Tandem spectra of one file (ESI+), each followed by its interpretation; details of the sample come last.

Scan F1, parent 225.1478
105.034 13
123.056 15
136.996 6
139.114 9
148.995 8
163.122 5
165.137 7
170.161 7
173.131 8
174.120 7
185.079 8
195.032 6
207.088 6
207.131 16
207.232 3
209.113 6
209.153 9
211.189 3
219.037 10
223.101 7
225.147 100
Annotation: Best ion formula, uncertain: C13H21O3+. This scan alone may not settle the call. Retention 3.2 min.

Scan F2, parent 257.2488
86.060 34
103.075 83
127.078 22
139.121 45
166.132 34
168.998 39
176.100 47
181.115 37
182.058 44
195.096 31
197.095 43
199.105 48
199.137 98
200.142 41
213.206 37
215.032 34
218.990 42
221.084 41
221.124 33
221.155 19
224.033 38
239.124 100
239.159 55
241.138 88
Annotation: Best ion formula, uncertain: C16H33O2+. This scan alone may not settle the call. Some main peaks are unassigned, so the spectrum may be mixed. Retention 3.2 min.

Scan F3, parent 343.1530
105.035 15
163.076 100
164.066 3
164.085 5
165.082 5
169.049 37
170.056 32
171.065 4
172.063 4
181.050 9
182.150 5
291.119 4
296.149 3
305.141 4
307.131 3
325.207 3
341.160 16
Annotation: [M+H]+ of C20H22O5; best candidate, uncertain: Di(propylene glycol) dibenzoate, CC(COCC(C)OC(=O)c1ccccc1)OC(=O)c1ccccc1. Retention 3.2 min.
Chance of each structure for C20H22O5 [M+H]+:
  Di(propylene glycol) dibenzoate, CC(COCC(C)OC(=O)c1ccccc1)OC(=O)c1ccccc1: 0.50
  3-(3-benzoyloxypropoxy)propyl benzoate, O=C(OCCCOCCCOC(=O)c1ccccc1)c1ccccc1: 0.20
  2-(2-benzoyloxypropoxy)propyl benzoate, CC(COC(=O)c1ccccc1)OCC(C)OC(=O)c1ccccc1: 0.10
  2-(1-benzoyloxypropan-2-yloxy)propyl benzoate, CC(COC(=O)c1ccccc1)OC(C)COC(=O)c1ccccc1: 0.05
  3-(2-benzoyloxypropoxy)propyl benzoate, CC(COCCCOC(=O)c1ccccc1)OC(=O)c1ccccc1: 0.03
  none of these: 0.12

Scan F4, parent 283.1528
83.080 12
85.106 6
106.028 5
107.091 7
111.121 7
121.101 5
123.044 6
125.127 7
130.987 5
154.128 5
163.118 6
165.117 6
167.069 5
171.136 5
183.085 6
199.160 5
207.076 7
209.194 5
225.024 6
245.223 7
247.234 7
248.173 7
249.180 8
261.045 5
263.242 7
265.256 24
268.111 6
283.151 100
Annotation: Neutral losses: C6H10O5 to 121.101. Best ion formula, uncertain: C15H23O5+. This scan alone may not settle the call. Retention 3.2 min.

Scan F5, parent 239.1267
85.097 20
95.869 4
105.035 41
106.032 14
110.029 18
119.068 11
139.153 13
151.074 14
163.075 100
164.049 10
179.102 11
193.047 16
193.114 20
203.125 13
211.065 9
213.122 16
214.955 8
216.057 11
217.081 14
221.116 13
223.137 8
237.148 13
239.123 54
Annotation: Neutral losses: H2O to 221.116. Tentative formulas, best first: C13H19O4+ (29% of fragment height). Retention 3.2 min.

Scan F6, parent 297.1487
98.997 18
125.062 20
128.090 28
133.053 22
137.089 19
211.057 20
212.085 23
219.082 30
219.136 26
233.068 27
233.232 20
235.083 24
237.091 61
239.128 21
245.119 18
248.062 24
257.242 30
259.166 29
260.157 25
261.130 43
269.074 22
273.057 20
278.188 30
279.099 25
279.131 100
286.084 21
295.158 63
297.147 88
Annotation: Neutral losses: 2 H2O to 261.130. Best ion formula, uncertain: C19H21O3+. This scan alone may not settle the call. Some main peaks are unassigned, so the spectrum may be mixed. Retention 3.2 min.

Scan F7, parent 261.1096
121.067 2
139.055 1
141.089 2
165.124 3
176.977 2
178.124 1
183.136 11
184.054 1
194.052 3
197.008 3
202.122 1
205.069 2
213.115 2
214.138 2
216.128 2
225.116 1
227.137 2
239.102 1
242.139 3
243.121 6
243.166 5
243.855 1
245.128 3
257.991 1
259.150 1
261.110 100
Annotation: Best ion formula, uncertain: C13H18NaO4+. This ion alone may not settle the call. Retention 3.2 min.

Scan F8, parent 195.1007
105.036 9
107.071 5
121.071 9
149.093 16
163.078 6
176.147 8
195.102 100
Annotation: Best ion formula, uncertain: C11H15O3+. This scan alone may not settle the call. Retention 3.2 min.

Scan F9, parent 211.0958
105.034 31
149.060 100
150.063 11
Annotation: [M+H]+ of C11H14O4, probably 2-(2-Hydroxyethoxy)ethyl benzoate, O=C(OCCOCCO)c1ccccc1. Likely class: Benzene and substituted derivatives. Retention 3.3 min.
Chance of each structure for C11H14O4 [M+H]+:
  2-(2-Hydroxyethoxy)ethyl benzoate, O=C(OCCOCCO)c1ccccc1: 0.75
  none of these: 0.25

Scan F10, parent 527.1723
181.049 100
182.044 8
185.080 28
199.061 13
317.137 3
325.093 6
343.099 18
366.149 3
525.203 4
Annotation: Tentatively COc1cc(C(=O)OCC2OC(Oc3cc(OC)c(OC)c(OC)c3)C(O)C(O)C2O)cc(OC)c1O or a related isomer (C24H30O13, [M+H]+). Likely class: Tannins. Retention 3.3 min.
Chance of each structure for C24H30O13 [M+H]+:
  COc1cc(C(=O)OCC2OC(Oc3cc(OC)c(OC)c(OC)c3)C(O)C(O)C2O)cc(OC)c1O: 0.12
  COc1cc(OC)c(OC2OC(COC(=O)c3cc(OC)c(O)c(OC)c3)C(O)C(O)C2O)c(OC)c1 (in silico): 0.04
  none of these: 0.84

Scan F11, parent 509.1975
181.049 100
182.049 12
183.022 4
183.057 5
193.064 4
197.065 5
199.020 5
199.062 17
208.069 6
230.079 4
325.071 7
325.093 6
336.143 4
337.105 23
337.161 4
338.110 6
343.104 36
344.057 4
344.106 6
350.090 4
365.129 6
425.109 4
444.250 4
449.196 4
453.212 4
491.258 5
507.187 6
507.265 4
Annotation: Ion C25H33O11+, likely [M+H]+ of C25H32O11; structure open. Likely class: Tannins. This scan alone may not settle the call. Retention 3.3 min.

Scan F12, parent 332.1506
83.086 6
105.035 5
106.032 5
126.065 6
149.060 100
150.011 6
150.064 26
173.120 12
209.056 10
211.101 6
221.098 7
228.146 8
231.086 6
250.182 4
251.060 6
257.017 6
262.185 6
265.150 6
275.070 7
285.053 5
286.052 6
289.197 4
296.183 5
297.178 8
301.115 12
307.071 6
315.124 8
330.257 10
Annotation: Ion C18H22NO5+, likely [M+NH4]+ of C18H18O5; structure open. This scan alone may not settle the call. Retention 3.3 min.
Chance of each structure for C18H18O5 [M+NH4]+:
  Diethylene glycol dibenzoate, O=C(OCCOCCOC(=O)c1ccccc1)c1ccccc1: 0.32
  none of these: 0.68

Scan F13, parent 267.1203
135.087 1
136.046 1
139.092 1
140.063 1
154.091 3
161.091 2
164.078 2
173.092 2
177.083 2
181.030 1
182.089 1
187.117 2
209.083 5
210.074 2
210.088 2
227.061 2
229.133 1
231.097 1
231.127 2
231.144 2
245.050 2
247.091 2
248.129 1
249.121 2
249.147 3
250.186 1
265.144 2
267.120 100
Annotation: Best ion formula, uncertain: C12H20NaO5+. This ion alone may not settle the call. Retention 3.3 min.

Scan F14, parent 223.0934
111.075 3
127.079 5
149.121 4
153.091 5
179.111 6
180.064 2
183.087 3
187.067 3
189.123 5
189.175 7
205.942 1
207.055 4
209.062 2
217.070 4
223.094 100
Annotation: Best ion formula, uncertain: C12H15O4+. This scan alone may not settle the call. Retention 3.4 min.

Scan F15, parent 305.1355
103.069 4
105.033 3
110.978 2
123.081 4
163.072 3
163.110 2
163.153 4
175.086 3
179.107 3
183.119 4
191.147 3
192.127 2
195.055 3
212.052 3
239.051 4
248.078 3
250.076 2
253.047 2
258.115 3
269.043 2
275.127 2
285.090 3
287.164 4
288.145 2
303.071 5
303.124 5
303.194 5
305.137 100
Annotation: Neutral losses: CH2O to 275.127. Best ion formula, uncertain: C15H22NaO5+. This ion alone may not settle the call. Retention 3.4 min.

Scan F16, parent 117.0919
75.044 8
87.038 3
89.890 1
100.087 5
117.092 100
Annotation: Ion C6H13O2+, likely [M+H]+ of C6H12O2; structure open. This scan alone may not settle the call. Retention 3.4 min.
Chance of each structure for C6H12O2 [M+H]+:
  hexanoate, CCCCCC(=O)O: 0.21
  2-Methylvaleric Acid, CCCC(C)C(=O)O: 0.10
  ethyl butanoate, CCCC(=O)OCC: 0.10
  Methyl pentanoate, CCCCC(=O)OC: 0.08
  2-ethylbutyric acid, CCC(CC)C(=O)O: 0.06
  none of these: 0.45

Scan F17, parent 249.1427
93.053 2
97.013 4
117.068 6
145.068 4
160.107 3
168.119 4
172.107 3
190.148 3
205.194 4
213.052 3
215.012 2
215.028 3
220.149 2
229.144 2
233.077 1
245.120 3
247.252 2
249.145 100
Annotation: Best ion formula, uncertain: C13H22NaO3+. This ion alone may not settle the call. Retention 3.5 min.

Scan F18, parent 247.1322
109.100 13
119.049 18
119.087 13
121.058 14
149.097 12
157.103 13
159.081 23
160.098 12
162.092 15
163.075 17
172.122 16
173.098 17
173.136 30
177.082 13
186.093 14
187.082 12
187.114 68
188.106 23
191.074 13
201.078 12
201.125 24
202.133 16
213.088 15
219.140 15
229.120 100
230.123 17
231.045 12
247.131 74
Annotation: Neutral losses: CO to 219.140. Composition C15H19O3+; not identified further. Retention 3.5 min.

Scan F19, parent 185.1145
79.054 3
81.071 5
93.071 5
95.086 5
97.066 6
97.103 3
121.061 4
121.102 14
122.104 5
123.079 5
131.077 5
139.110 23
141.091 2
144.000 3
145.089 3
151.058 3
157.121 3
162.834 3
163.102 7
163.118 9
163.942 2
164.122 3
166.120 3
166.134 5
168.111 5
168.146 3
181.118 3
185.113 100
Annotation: Neutral losses: CO to 157.121, CH2O2 to 139.110. Retention 3.5 min.

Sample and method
Source: Homo sapiens
Acquired on: maXis
Preparation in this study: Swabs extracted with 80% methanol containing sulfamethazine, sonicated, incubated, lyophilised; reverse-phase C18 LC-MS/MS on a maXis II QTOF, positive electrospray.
Sample: method: reverse phase C18, positive ESI, maXis II; material: skin swab; extract: 80% methanol; clinical group: deceased; treatment: decomposition of donor body outdoors
Project: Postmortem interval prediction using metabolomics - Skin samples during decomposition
